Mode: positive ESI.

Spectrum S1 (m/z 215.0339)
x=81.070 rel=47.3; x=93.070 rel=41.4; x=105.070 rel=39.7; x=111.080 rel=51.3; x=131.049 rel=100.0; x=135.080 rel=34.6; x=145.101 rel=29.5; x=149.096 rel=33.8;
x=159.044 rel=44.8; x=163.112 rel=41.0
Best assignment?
Likely formula C12H6O4 ([M+H]+, ion C12H7O4+). Much of the strong signal is not assigned to this ion. RT 404 s.

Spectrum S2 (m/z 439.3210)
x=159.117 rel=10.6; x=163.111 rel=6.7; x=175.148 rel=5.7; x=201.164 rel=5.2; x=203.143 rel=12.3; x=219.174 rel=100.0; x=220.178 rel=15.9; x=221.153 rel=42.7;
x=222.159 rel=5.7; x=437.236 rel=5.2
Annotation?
Best ion formula, uncertain: C29H43O3+. RT 411 s.
Fragment ions: 159.117: C12H15+; 175.148: C13H19+; 201.164: C15H21+; 203.143: C14H19O+; 219.174: C15H23O+; 221.153: C14H21O2+

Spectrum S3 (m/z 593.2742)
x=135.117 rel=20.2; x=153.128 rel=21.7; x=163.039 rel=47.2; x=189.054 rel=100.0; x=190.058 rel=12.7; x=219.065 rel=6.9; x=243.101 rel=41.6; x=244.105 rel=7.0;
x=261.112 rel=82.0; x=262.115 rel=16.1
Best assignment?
Best ion formula, uncertain: C34H41O9+. RT 418 s.
Fragment ions: 135.117: C10H15+; 153.128: C10H17O+; 163.039: C9H7O3+; 189.054: C11H9O3+; 219.065: C12H11O4+; 243.101: C15H15O3+; 261.112: C15H17O4+

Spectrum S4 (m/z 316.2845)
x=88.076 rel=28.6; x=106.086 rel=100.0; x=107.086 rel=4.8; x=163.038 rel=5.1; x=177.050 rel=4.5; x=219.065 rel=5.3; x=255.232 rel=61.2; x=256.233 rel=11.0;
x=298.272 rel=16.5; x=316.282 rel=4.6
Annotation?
Likely N,N-bis(2-hydroxyethyl)tetradecanamide, CCCCCCCCCCCCCC(=O)N(CCO)CCO or a close isomer (C18H37NO3, [M+H]+). RT 426 s.
Fragment ions: 88.076: C4H10NO+; 106.086: C4H12NO2+; 107.086: C8H11+; 255.232: C16H31O2+; 316.282: precursor
Possible structures for C18H37NO3 [M+H]+ (probability): N,N-bis(2-hydroxyethyl)tetradecanamide, CCCCCCCCCCCCCC(=O)N(CCO)CCO, p=0.71; other, p=0.29

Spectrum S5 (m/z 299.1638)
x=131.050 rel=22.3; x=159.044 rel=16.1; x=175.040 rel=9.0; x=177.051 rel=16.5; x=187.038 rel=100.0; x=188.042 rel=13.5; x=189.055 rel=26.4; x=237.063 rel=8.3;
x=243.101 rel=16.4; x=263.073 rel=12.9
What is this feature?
Best ion formula, uncertain: C19H23O3+. This spectrum alone may not be enough to confirm it. RT 427 s.
Fragment ions: 159.044: C10H7O2+; 187.038: C11H7O3+; 189.055: C11H9O3+; 243.101: C15H15O3+
Possible structures for C19H22O3 [M+H]+ (probability): 8-(3',3'-dimethylallyl)-7-(3',3'-dimethylallyloxy)coumarin, CC(C)=CCOc1ccc2ccc(=O)oc2c1CC=C(C)C, p=0.17; other, p=0.83

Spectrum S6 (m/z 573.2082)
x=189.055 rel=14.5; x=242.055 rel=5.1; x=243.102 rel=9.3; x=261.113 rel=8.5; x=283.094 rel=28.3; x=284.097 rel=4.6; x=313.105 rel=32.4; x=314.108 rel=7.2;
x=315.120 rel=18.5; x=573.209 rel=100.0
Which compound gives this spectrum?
Best ion formula, uncertain: C31H34NaO9+. This ion alone may not settle the call. RT 427 s.
Fragment ions: 189.055: C11H9O3+; 242.055: C12H11NaO4+•; 243.102: C15H15O3+; 261.113: C15H17O4+; 283.094: C15H16NaO4+; 313.105: C16H18NaO5+; 315.120: C16H20NaO5+; 573.209: precursor

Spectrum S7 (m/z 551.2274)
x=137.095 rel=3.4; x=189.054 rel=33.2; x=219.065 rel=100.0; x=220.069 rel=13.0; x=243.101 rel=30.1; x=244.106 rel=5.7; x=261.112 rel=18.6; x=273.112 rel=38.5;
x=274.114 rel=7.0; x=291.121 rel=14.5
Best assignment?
Best ion formula, uncertain: C31H35O9+. RT 428 s.
Fragment ions: 189.054: C11H9O3+; 219.065: C12H11O4+; 243.101: C15H15O3+; 261.112: C15H17O4+; 273.112: C16H17O4+

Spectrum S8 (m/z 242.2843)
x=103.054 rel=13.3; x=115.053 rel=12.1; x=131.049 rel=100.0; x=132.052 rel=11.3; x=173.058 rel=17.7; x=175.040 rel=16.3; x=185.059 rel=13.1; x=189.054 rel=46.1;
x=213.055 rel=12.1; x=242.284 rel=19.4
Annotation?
Best ion formula, uncertain: C16H36N+. Much of the strong signal is not assigned to this ion. RT 431 s.

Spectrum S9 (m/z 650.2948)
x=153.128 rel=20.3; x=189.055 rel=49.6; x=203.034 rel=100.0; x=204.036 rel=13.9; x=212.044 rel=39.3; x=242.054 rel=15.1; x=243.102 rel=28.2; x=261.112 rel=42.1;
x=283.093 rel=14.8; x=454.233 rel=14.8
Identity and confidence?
Best ion formula, uncertain: C36H44NO10+. This scan alone may not settle the call. RT 433 s.
Fragment ions: 153.128: C10H17O+; 189.055: C11H9O3+; 203.034: C11H7O4+; 243.102: C15H15O3+; 261.112: C15H17O4+; 454.233: C27H34O6+•

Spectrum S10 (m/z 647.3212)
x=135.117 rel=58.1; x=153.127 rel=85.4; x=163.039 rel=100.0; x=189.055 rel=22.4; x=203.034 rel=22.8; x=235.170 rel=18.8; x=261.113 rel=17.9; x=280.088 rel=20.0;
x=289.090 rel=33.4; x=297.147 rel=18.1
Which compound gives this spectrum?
Best ion formula, uncertain: C38H47O9+. RT 449 s.
Fragment ions: 135.117: C10H15+; 153.127: C10H17O+; 163.039: C9H7O3+; 189.055: C11H9O3+; 203.034: C11H7O4+; 261.113: C15H17O4+; 280.088: C21H12O+•

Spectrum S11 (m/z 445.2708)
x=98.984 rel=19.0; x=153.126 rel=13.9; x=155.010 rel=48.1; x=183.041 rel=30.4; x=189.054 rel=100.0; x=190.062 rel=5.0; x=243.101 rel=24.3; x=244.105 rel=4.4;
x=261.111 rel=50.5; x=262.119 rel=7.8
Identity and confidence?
Best ion formula, uncertain: C23H42O6P+. This ion alone may not settle the call. RT 453 s.
Fragment ions: 98.984: H4O4P+; 155.010: C3H8O5P+; 183.041: C5H12O5P+; 189.054: C11H9O3+; 243.101: C15H15O3+

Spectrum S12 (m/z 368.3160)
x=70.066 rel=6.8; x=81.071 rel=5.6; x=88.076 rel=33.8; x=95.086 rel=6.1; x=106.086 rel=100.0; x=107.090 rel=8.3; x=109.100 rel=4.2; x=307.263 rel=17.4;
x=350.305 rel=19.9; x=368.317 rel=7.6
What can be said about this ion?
Tentatively the lipid FA 18:2 amide of diethanolamine (C22H41NO3, [M+H]+). RT 455 s.
Fragment ions: 81.071: C6H9+; 88.076: C4H10NO+; 95.086: C7H11+; 106.086: C4H12NO2+; 109.100: C8H13+; 307.263: C20H35O2+; 350.305: C22H40NO2+; 368.317: precursor

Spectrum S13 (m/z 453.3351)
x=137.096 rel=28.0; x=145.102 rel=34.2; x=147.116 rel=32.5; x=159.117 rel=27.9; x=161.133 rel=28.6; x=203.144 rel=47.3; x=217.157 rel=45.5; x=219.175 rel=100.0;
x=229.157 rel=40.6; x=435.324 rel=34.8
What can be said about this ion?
Best ion formula, uncertain: C30H45O3+. RT 459 s.
Fragment ions: 137.096: C9H13O+; 145.102: C11H13+; 147.116: C11H15+; 159.117: C12H15+; 161.133: C12H17+; 219.175: C15H23O+; 435.324: C30H43O2+

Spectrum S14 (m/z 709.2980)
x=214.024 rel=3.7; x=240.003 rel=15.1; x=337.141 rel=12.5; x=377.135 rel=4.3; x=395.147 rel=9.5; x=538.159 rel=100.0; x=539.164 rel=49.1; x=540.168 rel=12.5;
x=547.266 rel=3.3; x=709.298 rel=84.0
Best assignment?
Likely formula C40H46O10 ([M+Na]+, ion C40H46NaO10+). RT 466 s.
Fragment ions: 337.141: C19H22NaO4+; 395.147: C21H24NaO6+; 538.159: C30H27NaO8+•; 709.298: precursor
Possible structures for C40H46O10 [M+Na]+ (probability): CC(=CCOc1c2c(cc3occc13)OC1(C=C2)OC(CCC(C)=CCOc2ccc3ccc(=O)oc3c2)C(C)(C)O1)CCC(O)C(C)(C)O (in silico), p=0.11; other, p=0.89

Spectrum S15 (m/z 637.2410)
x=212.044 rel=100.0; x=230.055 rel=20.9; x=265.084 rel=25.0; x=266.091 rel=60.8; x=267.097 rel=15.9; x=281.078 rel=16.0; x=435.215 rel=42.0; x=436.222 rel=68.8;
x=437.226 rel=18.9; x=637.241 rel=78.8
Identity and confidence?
Best ion formula, uncertain: C36H38NaO9+. RT 467 s.
Fragment ions: 212.044: C11H9NaO3+•; 230.055: C11H11NaO4+•; 265.084: C15H14NaO3+; 266.091: C15H15NaO3+•; 281.078: C15H14NaO4+; 435.215: C25H32NaO5+; 637.241: precursor

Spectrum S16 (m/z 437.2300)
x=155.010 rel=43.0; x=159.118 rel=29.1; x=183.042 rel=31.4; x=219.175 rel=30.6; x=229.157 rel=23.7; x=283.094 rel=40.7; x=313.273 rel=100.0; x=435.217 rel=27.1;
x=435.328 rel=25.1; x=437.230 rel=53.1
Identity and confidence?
Best ion formula, uncertain: C25H34NaO5+. This ion alone may not settle the call. RT 467 s.

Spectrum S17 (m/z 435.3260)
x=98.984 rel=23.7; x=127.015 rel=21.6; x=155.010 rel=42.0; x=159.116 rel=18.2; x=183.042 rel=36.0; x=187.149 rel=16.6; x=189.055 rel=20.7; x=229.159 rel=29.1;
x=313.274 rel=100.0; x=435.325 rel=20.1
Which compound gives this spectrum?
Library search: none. No formula scored well. By mass alone: 159.116 C12H15+. RT 470 s.

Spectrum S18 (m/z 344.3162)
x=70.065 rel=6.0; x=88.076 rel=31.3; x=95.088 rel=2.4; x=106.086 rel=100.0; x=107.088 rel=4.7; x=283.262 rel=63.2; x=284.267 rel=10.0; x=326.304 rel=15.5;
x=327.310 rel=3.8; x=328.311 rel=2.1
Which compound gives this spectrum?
Likely N,N-bis(2-hydroxyethyl)hexadecanamide, CCCCCCCCCCCCCCCC(=O)N(CCO)CCO or a close isomer (C20H41NO3, [M+H]+). Class: Fatty Acyls. RT 470 s.
Fragment ions: 70.065: C4H8N+; 88.076: C4H10NO+; 106.086: C4H12NO2+
Possible structures for C20H41NO3 [M+H]+ (probability): N,N-bis(2-hydroxyethyl)hexadecanamide, CCCCCCCCCCCCCCCC(=O)N(CCO)CCO, p=0.78; other, p=0.22

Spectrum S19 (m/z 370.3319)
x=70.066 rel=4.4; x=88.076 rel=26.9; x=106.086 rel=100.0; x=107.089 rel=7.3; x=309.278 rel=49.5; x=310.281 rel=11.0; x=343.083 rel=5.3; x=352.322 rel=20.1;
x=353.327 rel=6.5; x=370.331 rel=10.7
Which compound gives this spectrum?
Probably FA 18:1 amide of diethanolamine, C22H43NO3, as [M+H]+. RT 482 s.
Fragment ions: 88.076: C4H10NO+; 106.086: C4H12NO2+; 352.322: C22H42NO2+; 370.331: precursor

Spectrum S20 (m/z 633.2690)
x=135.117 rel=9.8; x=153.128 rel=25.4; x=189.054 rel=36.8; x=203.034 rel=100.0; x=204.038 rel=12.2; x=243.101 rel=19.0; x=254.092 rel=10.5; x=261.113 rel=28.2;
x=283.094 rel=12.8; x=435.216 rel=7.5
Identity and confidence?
Best ion formula, uncertain: C36H41O10+. RT 486 s.
Fragment ions: 135.117: C10H15+; 153.128: C10H17O+; 189.054: C11H9O3+; 203.034: C11H7O4+; 243.101: C15H15O3+; 261.113: C15H17O4+; 435.216: C27H31O5+
Possible structures for C36H40O10 [M+H]+ (probability): COc1ccc2ccc(=O)oc2c1CC(O)C(C)(C)OC(CCC(C)=CCOc1c2ccoc2cc2oc(=O)ccc12)C(C)(C)O (in silico), p=0.13; other, p=0.87

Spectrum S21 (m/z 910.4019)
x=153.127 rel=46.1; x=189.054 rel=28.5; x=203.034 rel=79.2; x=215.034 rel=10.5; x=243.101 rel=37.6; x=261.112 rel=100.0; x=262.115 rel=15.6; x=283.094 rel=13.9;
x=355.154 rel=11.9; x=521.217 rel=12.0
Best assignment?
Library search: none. No formula scored well. By mass alone: 153.127 C10H17O+. RT 487 s.

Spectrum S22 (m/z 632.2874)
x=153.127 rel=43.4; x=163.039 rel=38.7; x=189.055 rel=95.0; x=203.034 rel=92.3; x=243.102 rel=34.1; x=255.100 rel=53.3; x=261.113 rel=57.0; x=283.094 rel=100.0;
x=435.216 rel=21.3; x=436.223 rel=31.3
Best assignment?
Best ion formula, uncertain: C36H42NO9+. This ion alone may not settle the call. RT 497 s.
Fragment ions: 153.127: C10H17O+; 163.039: C9H7O3+; 189.055: C11H9O3+; 203.034: C11H7O4+; 243.102: C15H15O3+; 261.113: C15H17O4+; 435.216: C27H31O5+

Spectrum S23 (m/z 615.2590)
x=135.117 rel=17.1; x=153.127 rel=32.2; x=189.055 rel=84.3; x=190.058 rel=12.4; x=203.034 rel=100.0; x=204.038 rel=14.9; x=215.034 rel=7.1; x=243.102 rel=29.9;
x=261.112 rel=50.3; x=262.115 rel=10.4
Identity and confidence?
Best ion formula, uncertain: C36H39O9+. This ion alone may not settle the call. RT 498 s.
Fragment ions: 135.117: C10H15+; 153.127: C10H17O+; 189.055: C11H9O3+; 203.034: C11H7O4+; 215.034: C12H7O4+; 243.102: C15H15O3+; 261.112: C15H17O4+

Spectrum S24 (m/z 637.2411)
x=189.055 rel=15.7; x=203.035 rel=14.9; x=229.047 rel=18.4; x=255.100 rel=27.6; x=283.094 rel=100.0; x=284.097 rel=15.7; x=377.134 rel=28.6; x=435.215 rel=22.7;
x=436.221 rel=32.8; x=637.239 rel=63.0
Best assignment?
Best ion formula, uncertain: C36H38NaO9+. RT 498 s.
Fragment ions: 189.055: C11H9O3+; 229.047: C11H10NaO4+; 255.100: C14H16NaO3+; 283.094: C15H16NaO4+; 435.215: C25H32NaO5+; 637.239: precursor

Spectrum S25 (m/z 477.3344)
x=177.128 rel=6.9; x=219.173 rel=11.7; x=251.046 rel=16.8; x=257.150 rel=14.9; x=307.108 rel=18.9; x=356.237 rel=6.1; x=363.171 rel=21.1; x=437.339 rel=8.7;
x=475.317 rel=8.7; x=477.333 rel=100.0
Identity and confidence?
Best ion formula, uncertain: C30H46NaO3+. This scan alone may not settle the call. RT 500 s.

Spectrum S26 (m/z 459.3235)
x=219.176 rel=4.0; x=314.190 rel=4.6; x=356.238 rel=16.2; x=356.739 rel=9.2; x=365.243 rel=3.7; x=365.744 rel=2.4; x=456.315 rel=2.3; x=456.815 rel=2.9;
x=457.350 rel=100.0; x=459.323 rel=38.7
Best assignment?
The ion is C30H44NaO2+. This ion alone may not settle the call. Much of the strong signal is not assigned to this ion. RT 518 s.

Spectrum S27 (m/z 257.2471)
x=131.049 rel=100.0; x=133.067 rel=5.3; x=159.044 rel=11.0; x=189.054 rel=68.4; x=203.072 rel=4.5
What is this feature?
Best ion formula, uncertain: C16H33O2+. RT 537 s.

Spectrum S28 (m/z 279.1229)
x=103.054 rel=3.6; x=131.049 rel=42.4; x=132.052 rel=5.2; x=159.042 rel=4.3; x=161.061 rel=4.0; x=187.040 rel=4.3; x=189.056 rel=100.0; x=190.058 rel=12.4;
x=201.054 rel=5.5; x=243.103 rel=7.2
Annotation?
Best ion formula, uncertain: C15H19O5+. This spectrum alone may not be enough to confirm it. RT 541 s.

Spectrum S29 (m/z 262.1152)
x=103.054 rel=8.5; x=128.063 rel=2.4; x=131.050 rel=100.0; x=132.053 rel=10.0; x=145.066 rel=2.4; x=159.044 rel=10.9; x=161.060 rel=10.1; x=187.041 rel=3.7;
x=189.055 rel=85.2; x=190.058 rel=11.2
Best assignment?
[M+H]+ of C15H16O4; a weak lead is Isomeranzin, COc1ccc2ccc(=O)oc2c1CC(=O)C(C)C or something close to it. Class: Coumarins and derivatives. The selected precursor is its M+1 isotope peak. RT 555 s.

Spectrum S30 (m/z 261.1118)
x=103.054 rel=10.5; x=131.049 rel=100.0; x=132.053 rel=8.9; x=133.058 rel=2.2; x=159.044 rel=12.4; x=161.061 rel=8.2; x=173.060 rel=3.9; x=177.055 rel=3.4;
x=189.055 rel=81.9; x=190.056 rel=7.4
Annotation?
[M+H]+ of C15H16O4; a weak lead is Isomeranzin, COc1ccc2ccc(=O)oc2c1CC(=O)C(C)C or something close to it. RT 558 s.
Fragment ions: 103.054: C8H7+; 131.049: C9H7O+; 159.044: C10H7O2+; 189.055: C11H9O3+
Possible structures (probability): Meranzin, COc1ccc2ccc(=O)oc2c1CC(O)C(C)(C)O as [M+H-H2O]+, p=0.13; Isomeranzin, COc1ccc2ccc(=O)oc2c1CC(=O)C(C)C as [M+H]+, p=0.09; Meranzin, COc1ccc2ccc(=O)oc2c1CC1OC1(C)C as [M+H]+, p=0.08; other, p=0.70

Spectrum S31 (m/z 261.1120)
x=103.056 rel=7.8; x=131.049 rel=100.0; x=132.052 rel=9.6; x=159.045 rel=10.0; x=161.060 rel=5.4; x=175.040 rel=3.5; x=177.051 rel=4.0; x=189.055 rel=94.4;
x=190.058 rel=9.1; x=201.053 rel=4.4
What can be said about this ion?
[M+H]+ of C15H16O4; a weak lead is Isomeranzin, COc1ccc2ccc(=O)oc2c1CC(=O)C(C)C or something close to it. RT 593 s.
Fragment ions: 131.049: C9H7O+; 159.045: C10H7O2+; 161.060: C10H9O2+; 189.055: C11H9O3+
Possible structures (probability): Meranzin, COc1ccc2ccc(=O)oc2c1CC(O)C(C)(C)O as [M+H-H2O]+, p=0.13; Isomeranzin, COc1ccc2ccc(=O)oc2c1CC(=O)C(C)C as [M+H]+, p=0.09; Meranzin, COc1ccc2ccc(=O)oc2c1CC1OC1(C)C as [M+H]+, p=0.08; other, p=0.70

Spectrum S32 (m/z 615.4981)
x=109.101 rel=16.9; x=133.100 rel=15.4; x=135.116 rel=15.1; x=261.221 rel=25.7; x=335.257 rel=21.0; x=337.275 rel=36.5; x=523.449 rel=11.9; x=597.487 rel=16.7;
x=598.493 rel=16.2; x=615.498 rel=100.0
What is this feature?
The ion is C39H67O5+. RT 630 s.
Fragment ions: 109.101: C8H13+; 133.100: C10H13+; 135.116: C10H15+; 261.221: C18H29O+; 335.257: C21H35O3+; 523.449: C36H59O2+; 597.487: C39H65O4+; 598.493: C39H66O4+•; 615.498: precursor

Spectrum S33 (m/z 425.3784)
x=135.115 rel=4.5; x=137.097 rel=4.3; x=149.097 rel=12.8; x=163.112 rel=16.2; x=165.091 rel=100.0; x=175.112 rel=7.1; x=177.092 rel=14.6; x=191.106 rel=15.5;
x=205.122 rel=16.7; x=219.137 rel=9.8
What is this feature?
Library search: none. No formula scored well. By mass alone: 165.091 C10H13O2+, 163.112 C11H15O+. RT 643 s.

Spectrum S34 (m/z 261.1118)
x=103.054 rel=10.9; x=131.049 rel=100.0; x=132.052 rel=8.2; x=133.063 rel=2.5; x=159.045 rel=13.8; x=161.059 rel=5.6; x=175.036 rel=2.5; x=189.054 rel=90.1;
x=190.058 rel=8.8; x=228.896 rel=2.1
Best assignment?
[M+H]+ of C15H16O4; a weak lead is Isomeranzin, COc1ccc2ccc(=O)oc2c1CC(=O)C(C)C or something close to it. RT 655 s.
Fragment ions: 103.054: C8H7+; 131.049: C9H7O+; 159.045: C10H7O2+; 189.054: C11H9O3+
Possible structures (probability): Meranzin, COc1ccc2ccc(=O)oc2c1CC(O)C(C)(C)O as [M+H-H2O]+, p=0.13; Isomeranzin, COc1ccc2ccc(=O)oc2c1CC(=O)C(C)C as [M+H]+, p=0.09; Meranzin, COc1ccc2ccc(=O)oc2c1CC1OC1(C)C as [M+H]+, p=0.08; other, p=0.70

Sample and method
Source given for the study: food metagenome
MS platform: maXis
Extract: ethanol-water (19:1)
Material: Orange_peel
Food category: food_source_plant
Method: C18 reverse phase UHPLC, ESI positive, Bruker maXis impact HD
Setting: solid material, frozen
Title: GFOP - Food - Beverage - Data set 1
